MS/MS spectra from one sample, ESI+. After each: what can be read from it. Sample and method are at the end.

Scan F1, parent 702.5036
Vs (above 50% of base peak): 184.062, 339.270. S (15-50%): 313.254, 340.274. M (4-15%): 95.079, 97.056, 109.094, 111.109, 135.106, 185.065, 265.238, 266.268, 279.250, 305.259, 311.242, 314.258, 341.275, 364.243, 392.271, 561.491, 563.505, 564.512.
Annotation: Ion formula probably C38H73NO8P+. The call may need more than this one scan. Retention time: 10.4 min.

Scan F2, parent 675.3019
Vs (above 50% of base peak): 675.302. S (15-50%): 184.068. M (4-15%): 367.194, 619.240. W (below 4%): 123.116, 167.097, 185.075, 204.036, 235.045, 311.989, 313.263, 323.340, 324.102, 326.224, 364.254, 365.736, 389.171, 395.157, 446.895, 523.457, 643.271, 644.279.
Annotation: Mass differences fit CH4O to 643.271, C4H8 to 619.240. Retention time: 10.4 min.

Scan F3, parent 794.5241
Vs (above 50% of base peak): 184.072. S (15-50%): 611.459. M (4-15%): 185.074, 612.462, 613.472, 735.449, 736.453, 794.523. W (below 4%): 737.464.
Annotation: Ion formula probably C42H78NNaO9P+. This scan alone may not settle the call. Retention time: 10.2 min.
Peaks: 735.449 = C39H69NaO9P+ loss of C3H9N; 794.523 = C42H78NNaO9P+ precursor

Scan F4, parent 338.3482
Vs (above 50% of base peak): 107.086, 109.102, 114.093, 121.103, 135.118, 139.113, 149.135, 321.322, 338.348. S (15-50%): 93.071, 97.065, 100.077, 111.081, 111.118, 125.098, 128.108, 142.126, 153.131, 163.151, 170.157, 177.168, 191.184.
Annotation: Mass differences fit NH3 to 321.322. By mass alone: 111.081 C7H11O+, 109.102 C8H13+, 107.086 C8H11+, 93.071 C7H9+. Retention time: 10.5 min.

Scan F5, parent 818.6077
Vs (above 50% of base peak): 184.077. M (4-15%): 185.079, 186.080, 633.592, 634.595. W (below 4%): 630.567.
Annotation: Ion formula probably C48H85NO7P+. Retention time: 11.6 min.

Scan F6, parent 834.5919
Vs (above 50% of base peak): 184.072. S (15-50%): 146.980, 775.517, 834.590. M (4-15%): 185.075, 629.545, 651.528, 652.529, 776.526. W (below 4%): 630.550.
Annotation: Probably PC 40:6, C48H84NO8P, as [M+H]+. This scan alone may not settle the call. Retention time: 11.2 min.
Peaks: 184.072 = C5H15NO4P+; 775.517 = C45H76O8P+ loss of C3H9N; 776.526 = C44H75NO8P+ loss of C4H10; 834.590 = C48H85NO8P+ precursor

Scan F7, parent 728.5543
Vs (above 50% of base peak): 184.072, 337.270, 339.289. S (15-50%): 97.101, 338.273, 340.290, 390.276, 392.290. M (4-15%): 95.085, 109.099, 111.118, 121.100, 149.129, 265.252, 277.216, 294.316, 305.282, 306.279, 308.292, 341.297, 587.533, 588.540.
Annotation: The ion is C41H79NO7P+. Likely class: Glycerophospholipids. This scan alone may not settle the call. Retention time: 10.3 min.
Peaks: 95.085 = C7H11+; 97.101 = C7H13+; 111.118 = C8H15+; 121.100 = C9H13+; 184.072 = C5H15NO4P+; 265.252 = C18H33O+; 277.216 = C18H29O2+; 294.316 = C20H40N+; 305.282 = C21H37O+; 306.279 = C20H36NO+; 308.292 = C20H38NO+; 337.270 = C21H37O3+; 339.289 = C21H39O3+; 588.540 = C35H75NO3P+ loss of C6H4O4

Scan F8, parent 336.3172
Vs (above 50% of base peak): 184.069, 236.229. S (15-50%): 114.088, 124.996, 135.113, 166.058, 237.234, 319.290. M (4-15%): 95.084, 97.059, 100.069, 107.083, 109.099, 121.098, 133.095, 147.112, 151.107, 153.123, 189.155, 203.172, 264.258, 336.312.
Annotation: Mass differences fit NH3 to 319.290. Retention time: 9.8 min.

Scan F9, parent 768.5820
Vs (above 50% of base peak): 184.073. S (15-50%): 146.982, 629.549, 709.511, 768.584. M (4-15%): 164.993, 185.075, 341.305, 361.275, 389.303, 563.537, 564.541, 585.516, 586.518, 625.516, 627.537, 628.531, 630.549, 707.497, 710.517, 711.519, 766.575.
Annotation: Mass differences fit C3H9N to 709.511. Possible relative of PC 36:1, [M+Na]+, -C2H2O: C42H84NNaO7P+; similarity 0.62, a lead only. Retention time: 11.2 min.

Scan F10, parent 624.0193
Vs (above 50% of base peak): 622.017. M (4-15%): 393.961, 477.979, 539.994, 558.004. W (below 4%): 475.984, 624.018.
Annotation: Likely inorganic or metal-containing ion. Retention time: 9.9 min.

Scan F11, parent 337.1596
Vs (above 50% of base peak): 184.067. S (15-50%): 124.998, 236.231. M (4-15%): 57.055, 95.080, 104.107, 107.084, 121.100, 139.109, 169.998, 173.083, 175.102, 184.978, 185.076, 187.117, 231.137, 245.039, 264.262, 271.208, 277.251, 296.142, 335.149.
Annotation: By mass alone: 104.107 C5H14NO+. Retention time: 9.9 min.

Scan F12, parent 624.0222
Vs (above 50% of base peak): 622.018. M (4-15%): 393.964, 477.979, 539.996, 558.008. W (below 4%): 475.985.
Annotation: Likely inorganic or metal-containing ion. Retention time: 10.5 min.

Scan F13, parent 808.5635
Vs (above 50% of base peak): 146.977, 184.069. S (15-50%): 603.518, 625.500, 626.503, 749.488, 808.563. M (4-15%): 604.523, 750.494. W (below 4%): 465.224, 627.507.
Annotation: Ion formula probably C42H83NO11P+. This scan alone may not settle the call. Retention time: 9.9 min.

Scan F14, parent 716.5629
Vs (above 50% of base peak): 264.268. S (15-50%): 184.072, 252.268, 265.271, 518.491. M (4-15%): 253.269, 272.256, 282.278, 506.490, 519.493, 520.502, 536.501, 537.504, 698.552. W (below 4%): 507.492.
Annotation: Mass differences fit C6H12O6 to 536.501. Formula candidates: C47H74NO4+ 0.19. Retention time: 11.1 min.

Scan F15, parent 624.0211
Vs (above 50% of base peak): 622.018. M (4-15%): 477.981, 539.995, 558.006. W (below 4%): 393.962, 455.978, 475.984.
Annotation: Likely inorganic or metal-containing ion. This scan alone may not settle the call. Retention time: 11.2 min.

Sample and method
Sample origin: Homo sapiens
Acquired on: maXis
Preparation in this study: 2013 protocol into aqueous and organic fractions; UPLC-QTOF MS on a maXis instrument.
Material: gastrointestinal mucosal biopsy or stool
Method: organic extract, maXis
Project: Human dataset
